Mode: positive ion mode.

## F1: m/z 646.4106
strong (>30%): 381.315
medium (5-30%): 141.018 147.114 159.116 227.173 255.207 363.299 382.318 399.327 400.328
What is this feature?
Likely formula C33H56O11 ([M+NH4]+, ion C33H60NO11+). Observed at 353 s.

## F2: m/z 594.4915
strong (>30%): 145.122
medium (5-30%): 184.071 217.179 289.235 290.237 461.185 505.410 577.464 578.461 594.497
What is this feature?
Likely formula C32H64O8 ([M+NH4]+, ion C32H68NO8+). Class: Organooxygen compounds. Confidence 0.88. Observed at 598 s.
Peak assignments: 145.122: C8H17O2+; 217.179: C12H25O3+; 289.235: C16H33O4+; 505.410: C28H57O7+ loss of C4H11NO; 577.464: C32H65O8+ loss of NH3; 578.461: C31H64NO8+ loss of CH4; 594.497: precursor
Candidates for C32H64O8 [M+NH4]+, with the chance of each: 1,6,11,16,21,26,31,36-octaoxacyclotetracontane, C1CCOCCCCOCCCCOCCCCOCCCCOCCCCOCCCCOCCCCOC1 (38%); something else (62%)

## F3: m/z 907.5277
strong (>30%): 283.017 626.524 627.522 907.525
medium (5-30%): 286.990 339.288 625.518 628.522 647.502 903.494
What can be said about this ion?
Likely the lipid PI 38:5 (C47H81O13P, [M+Na]+). Confidence 0.81. Observed at 721 s.

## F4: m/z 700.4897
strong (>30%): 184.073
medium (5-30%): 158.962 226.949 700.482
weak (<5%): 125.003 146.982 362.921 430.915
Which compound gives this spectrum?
Tentatively the lipid PC 30:3 (C38H70NO8P, [M+H]+). Confidence 0.68. Observed at 819 s.

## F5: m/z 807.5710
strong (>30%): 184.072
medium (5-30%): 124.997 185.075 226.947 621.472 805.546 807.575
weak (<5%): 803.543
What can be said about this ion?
Likely the lipid PC 38:6 (C46H80NO8P, [M+H]+). What was isolated is the M+1 isotope of that ion. Confidence 0.85. Observed at 856 s.

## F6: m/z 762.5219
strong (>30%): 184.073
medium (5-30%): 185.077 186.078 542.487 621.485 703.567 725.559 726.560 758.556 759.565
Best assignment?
Best ion formula, uncertain: C40H77NO10P+. Class: Glycerophospholipids. Confidence 0.56. Observed at 952 s.
Peak assignments: 621.485: C34H70O7P+ loss of C6H7NO3

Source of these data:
Organism or sample type: Homo sapiens
Acquired on: maXis
Study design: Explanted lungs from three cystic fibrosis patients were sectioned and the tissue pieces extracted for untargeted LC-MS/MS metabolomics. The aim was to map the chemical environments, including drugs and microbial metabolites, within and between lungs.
Extract: ethyl acetate:methanol:water 2:2:1
Material: lung tissue
Clinical group: cystic fibrosis
Title: Cystic Fibrosis Human lung tissue
Accession: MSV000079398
